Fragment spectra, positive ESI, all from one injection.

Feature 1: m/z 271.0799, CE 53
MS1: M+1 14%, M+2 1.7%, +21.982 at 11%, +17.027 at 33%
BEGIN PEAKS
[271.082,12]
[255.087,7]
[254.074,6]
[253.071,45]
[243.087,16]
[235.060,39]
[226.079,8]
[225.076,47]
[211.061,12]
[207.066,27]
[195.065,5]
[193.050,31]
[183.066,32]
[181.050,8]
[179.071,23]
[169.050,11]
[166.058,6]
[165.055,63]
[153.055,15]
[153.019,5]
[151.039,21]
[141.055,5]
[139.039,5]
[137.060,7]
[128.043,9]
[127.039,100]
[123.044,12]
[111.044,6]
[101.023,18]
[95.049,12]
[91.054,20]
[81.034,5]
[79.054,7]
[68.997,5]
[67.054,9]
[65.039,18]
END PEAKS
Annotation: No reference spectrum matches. Formula: undetermined. Fragments with one fitting formula: 169.050 C8H9O4+, 153.055 C8H9O3+, 141.055 C7H9O3+, 139.039 C7H7O3+, 137.060 C8H9O2+, 127.039 C6H7O3+, 123.044 C7H7O2+, 111.044 C6H7O2+, 101.023 C4H5O3+, 95.049 C6H7O+, 91.054 C7H7+, 81.034 C5H5O+, 79.054 C6H7+, 67.054 C5H7+, 65.039 C5H5+. Commonly read as 91.054 (benzyl or tropylium), though other structures fit. RT = 6.1 min

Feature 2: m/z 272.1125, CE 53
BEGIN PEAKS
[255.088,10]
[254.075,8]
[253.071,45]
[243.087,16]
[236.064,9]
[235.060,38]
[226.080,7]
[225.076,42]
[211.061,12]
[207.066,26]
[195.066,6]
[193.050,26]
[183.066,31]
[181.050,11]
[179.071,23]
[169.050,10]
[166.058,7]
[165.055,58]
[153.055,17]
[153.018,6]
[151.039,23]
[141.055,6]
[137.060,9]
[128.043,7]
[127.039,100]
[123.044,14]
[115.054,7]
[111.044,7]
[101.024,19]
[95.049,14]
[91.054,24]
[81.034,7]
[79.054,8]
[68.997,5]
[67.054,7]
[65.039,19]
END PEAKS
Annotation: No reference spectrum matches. Ranked ion formulas (unconfirmed): C12H18NO6+ (84% of fragment height). Assuming C12H18NO6+: fragments: 243.087 C11H15O6+, 225.076 C11H13O5+, 211.061 C10H11O5+, 207.066 C11H11O4+, 195.066 C10H11O4+, 193.050 C10H9O4+, 183.066 C9H11O4+, 181.050 C9H9O4+, 179.071 C10H11O3+, 169.050 C8H9O4+, 165.055 C9H9O3+, 153.055 C8H9O3+, 153.018 C7H5O4+, 151.039 C8H7O3+, 141.055 C7H9O3+, 137.060 C8H9O2+, 127.039 C6H7O3+, 123.044 C7H7O2+, 115.054 C9H7+, 111.044 C6H7O2+, 101.024 C4H5O3+, 95.049 C6H7O+, 91.054 C7H7+, 81.034 C5H5O+, 79.054 C6H7+, 68.997 C3HO2+, 67.054 C5H7+, 65.039 C5H5+. The spectrum may be mixed. RT = 6.1 min

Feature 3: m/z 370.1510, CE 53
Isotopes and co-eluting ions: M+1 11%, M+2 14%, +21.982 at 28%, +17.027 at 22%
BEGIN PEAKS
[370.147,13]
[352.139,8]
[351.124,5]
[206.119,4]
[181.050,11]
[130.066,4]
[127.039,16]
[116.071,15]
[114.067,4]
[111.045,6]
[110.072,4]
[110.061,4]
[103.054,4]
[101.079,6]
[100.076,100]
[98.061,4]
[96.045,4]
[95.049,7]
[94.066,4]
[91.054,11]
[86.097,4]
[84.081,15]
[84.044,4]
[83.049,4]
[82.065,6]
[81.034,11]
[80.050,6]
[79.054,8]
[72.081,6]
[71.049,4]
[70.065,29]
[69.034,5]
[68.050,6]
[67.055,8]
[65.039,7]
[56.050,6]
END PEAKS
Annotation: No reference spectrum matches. Ranked ion formulas (unconfirmed): C17H24NO8+ (97% of fragment height). Assuming C17H24NO8+: peaks explained: 352.139 C17H22NO7+, 181.050 C9H9O4+, 127.039 C6H7O3+, 116.071 C5H10NO2+, 111.045 C6H7O2+, 100.076 C5H10NO+, 95.049 C6H7O+, 94.066 C6H8N+, 91.054 C7H7+, 84.081 C5H10N+, 82.065 C5H8N+, 81.034 C5H5O+, 80.050 C5H6N+, 79.054 C6H7+, 72.081 C4H10N+, 70.065 C4H8N+, 69.034 C4H5O+, 68.050 C4H6N+, 67.055 C5H7+, 65.039 C5H5+, 56.050 C3H6N+. RT = 6.1 min

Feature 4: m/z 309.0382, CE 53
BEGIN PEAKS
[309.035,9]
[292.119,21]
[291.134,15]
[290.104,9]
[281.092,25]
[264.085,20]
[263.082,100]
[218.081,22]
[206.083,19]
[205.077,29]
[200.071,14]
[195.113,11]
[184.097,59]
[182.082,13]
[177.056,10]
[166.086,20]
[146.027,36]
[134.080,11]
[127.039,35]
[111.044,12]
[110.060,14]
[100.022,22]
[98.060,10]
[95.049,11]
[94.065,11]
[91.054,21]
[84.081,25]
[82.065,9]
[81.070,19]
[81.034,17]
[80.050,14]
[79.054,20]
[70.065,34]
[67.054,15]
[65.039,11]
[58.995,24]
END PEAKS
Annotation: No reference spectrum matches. Formula: undetermined. Fragments with one fitting formula: 127.039 C6H7O3+, 111.044 C6H7O2+, 110.060 C6H8NO+, 98.060 C5H8NO+, 95.049 C6H7O+, 94.065 C6H8N+, 91.054 C7H7+, 84.081 C5H10N+, 82.065 C5H8N+, 81.070 C6H9+, 81.034 C5H5O+, 80.050 C5H6N+, 79.054 C6H7+, 70.065 C4H8N+, 67.054 C5H7+, 65.039 C5H5+. Commonly read as 91.054 (benzyl or tropylium), 84.081 (lysine or pipecolate immonium), 70.065 (proline immonium), though other structures fit. The spectrum may be mixed. RT = 6.1 min

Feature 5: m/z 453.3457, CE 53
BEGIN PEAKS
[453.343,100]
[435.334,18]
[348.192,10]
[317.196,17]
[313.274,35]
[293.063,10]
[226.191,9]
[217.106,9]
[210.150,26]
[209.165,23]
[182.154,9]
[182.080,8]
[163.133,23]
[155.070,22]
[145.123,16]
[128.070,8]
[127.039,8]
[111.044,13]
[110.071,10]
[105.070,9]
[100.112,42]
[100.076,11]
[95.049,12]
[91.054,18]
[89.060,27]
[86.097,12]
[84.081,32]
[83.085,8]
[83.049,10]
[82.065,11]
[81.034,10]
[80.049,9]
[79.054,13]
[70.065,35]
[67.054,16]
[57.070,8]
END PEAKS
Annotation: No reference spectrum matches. Ranked ion formulas (unconfirmed): C24H45N4O4+ (95% of fragment height); C27H46N2NaO2+ (95% of fragment height). The first would be C24H44N4O4 as [M+H]+. Assuming C24H45N4O4+: fragment formulas: 435.334 C24H43N4O3+, 313.274 C19H37O3+, 226.191 C12H24N3O+, 210.150 C12H20NO2+, 209.165 C12H21N2O+, 182.154 C11H20NO+, 163.133 C8H19O3+, 155.070 C8H11O3+, 145.123 C8H17O2+, 128.070 C6H10NO2+, 127.039 C6H7O3+, 111.044 C6H7O2+, 110.071 C5H8N3+, 105.070 C8H9+, 100.112 C6H14N+, 100.076 C5H10NO+, 95.049 C6H7O+, 91.054 C7H7+, 86.097 C5H12N+, 84.081 C5H10N+, 83.085 C6H11+, 83.049 C5H7O+, 82.065 C5H8N+, 81.034 C5H5O+, 80.049 C5H6N+, 79.054 C6H7+, 70.065 C4H8N+, 67.054 C5H7+, 57.070 C4H9+. Precursor loses H2O to 435.334. The spectrum may be mixed. RT = 6.1 min

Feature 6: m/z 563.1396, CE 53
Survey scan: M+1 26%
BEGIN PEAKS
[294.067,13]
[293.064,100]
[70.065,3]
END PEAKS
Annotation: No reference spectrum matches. Ranked ion formulas (unconfirmed): C20H28N4O13P+ (100% of fragment height). RT = 6.1 min

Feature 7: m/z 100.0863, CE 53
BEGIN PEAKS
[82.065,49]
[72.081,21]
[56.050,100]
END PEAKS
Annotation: Tentative composition C4H10N3+. The spectrum may be mixed. RT = 6.1 min.
Peaks: 56.050 C3H6N+ (CH4N2 lost)

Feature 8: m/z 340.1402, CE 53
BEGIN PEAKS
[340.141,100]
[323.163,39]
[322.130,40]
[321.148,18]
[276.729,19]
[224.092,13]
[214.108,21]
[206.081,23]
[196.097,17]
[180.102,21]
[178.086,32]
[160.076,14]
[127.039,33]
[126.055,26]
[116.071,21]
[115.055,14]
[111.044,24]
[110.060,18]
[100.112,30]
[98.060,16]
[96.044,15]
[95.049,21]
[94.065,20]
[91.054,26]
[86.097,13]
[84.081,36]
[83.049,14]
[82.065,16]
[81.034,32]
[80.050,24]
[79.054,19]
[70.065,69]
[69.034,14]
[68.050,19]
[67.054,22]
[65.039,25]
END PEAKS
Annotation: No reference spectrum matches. Formula: undetermined. Precursor loses H2O to 322.130, C6H10O5 to 178.086. Fragments with one fitting formula: 127.039 C6H7O3+, 126.055 C6H8NO2+, 116.071 C5H10NO2+, 115.055 C9H7+, 111.044 C6H7O2+, 110.060 C6H8NO+, 100.112 C6H14N+, 98.060 C5H8NO+, 96.044 C5H6NO+, 95.049 C6H7O+, 94.065 C6H8N+, 91.054 C7H7+, 86.097 C5H12N+, 84.081 C5H10N+, 83.049 C5H7O+, 82.065 C5H8N+, 81.034 C5H5O+, 80.050 C5H6N+, 79.054 C6H7+, 70.065 C4H8N+, 69.034 C4H5O+, 68.050 C4H6N+, 67.054 C5H7+, 65.039 C5H5+. Commonly read as 91.054 (benzyl or tropylium), 86.097 (leucine or isoleucine immonium), 84.081 (lysine or pipecolate immonium), though other structures fit. The spectrum may be mixed. RT = 6.2 min

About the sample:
Organism listed for the study: Mus musculus
MS platform: Thermo Q Exactive Orbitrap
Study design: Germ-free NOD mice were colonized with stool microbiota from human trial participants who did or did not respond to short-chain fatty acid biotherapy. Stool metabolomes of the pups were compared between mice receiving responder and non-responder microbiota.
This injection: chromatography: HILIC; Merck SeQuant ZIC-pHILIC (150 x 2.1mm,5um); material: Feces
Project: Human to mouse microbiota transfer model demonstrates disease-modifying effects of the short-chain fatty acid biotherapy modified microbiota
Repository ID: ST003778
